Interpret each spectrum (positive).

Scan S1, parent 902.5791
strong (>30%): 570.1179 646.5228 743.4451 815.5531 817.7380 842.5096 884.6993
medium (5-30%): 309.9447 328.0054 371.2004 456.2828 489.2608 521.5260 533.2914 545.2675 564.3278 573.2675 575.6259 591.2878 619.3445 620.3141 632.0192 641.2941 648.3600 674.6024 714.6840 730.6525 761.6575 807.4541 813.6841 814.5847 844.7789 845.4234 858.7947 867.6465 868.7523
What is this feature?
Best ion formula, uncertain: C47H85NO13P+. RT 915 s.

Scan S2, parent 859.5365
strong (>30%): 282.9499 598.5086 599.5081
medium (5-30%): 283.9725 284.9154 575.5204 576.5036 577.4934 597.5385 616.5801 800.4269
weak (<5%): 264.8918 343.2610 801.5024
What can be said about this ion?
Peaks explained: 599.5081 C39H67O4+, 597.5385 C37H74O3P+, 282.9499 C6H4O11P+. Best ion formula, uncertain: C45H80O13P+. RT 906 s.

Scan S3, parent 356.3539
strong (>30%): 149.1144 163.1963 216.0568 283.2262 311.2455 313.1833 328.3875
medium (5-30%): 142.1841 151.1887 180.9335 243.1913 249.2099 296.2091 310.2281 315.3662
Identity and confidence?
Best ion formula, uncertain: C22H46NO2+. Some main peaks are unassigned, so the spectrum may be mixed. RT 927 s.

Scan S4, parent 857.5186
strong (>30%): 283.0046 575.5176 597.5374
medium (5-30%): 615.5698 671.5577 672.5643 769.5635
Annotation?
Best ion formula, uncertain: C43H79NaO13P+. A better scan would help confirm this. RT 908 s.

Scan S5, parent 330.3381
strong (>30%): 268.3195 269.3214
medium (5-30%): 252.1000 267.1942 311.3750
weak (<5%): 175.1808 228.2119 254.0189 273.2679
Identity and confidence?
Composition C20H44NO2+; not identified further. RT 905 s.

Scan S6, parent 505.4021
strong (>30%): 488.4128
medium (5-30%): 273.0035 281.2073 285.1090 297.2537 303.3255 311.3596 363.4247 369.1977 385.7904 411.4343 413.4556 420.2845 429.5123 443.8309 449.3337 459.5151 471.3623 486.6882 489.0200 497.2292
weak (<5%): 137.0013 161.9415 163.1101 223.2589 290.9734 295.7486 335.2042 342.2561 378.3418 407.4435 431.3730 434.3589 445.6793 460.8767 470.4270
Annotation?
Best ion formula, uncertain: C30H53N2O4+. A better scan would help confirm this. Some main peaks are unassigned, so the spectrum may be mixed. RT 902 s.

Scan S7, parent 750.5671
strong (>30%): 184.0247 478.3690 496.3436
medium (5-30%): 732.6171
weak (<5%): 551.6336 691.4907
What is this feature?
Best ion formula, uncertain: C40H81NO9P+. RT 921 s.

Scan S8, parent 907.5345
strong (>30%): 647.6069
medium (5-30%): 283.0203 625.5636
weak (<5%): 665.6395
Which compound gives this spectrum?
Best ion formula, uncertain: C47H81NaO13P+. Another ion of the same compound would help confirm this. RT 916 s.

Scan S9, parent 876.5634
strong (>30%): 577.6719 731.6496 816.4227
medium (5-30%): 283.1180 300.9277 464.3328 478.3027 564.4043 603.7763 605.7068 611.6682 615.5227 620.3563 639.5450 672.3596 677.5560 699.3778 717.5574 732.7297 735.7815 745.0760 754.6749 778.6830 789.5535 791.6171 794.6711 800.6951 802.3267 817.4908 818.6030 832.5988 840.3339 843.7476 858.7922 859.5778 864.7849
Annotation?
Best ion formula, uncertain: C45H83NO13P+. Some main peaks are unassigned, so the spectrum may be mixed. RT 903 s.

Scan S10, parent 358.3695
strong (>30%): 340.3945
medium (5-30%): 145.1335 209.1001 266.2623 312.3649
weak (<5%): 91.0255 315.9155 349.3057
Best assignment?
Composition C22H48NO2+; not identified further. RT 898 s.

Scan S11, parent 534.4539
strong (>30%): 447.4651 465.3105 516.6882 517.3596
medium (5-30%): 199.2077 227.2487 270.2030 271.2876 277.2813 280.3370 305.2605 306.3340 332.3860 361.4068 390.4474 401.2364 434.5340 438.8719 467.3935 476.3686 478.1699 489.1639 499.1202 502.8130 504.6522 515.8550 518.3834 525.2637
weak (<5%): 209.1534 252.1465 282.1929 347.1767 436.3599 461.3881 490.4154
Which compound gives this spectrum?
Best ion formula, uncertain: C33H60NO4+. A better scan would help confirm this. Some main peaks are unassigned, so the spectrum may be mixed. RT 919 s.

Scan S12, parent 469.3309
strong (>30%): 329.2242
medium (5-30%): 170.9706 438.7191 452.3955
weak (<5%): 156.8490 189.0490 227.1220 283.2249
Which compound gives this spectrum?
Best ion formula, uncertain: C28H46NaO4+. A better scan would help confirm this. RT 906 s.

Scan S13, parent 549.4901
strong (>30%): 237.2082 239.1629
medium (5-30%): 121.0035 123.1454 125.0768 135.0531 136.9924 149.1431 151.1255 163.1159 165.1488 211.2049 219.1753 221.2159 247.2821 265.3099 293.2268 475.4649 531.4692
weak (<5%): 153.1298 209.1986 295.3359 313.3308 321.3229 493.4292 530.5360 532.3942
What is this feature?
Composition C35H65O4+; not identified further. A better scan would help confirm this. Some main peaks are unassigned, so the spectrum may be mixed. RT 890 s.

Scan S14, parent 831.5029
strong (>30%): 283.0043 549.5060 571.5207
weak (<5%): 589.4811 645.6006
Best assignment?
Best ion formula, uncertain: C41H77NaO13P+. A better scan would help confirm this. RT 893 s.

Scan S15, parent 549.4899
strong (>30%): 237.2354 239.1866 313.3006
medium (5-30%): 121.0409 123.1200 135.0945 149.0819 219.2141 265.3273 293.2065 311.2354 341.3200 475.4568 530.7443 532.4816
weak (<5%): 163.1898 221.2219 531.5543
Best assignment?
Composition C35H65O4+; not identified further. A better scan would help confirm this. Some main peaks are unassigned, so the spectrum may be mixed. RT 920 s.

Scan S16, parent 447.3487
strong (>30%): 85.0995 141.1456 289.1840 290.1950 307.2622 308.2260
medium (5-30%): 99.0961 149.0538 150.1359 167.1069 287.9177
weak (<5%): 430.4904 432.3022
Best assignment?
Best ion formula, uncertain: C28H47O4+. A better scan would help confirm this. Some main peaks are unassigned, so the spectrum may be mixed. RT 923 s.

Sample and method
Organism: Homo sapiens
Mass spectrometer: LTQ Orbitrap Velos
Strain: HEK293T
Material: cells
Time: 48 h
Treatment: viral protein NSP5 C145A mutant plasmid
Study: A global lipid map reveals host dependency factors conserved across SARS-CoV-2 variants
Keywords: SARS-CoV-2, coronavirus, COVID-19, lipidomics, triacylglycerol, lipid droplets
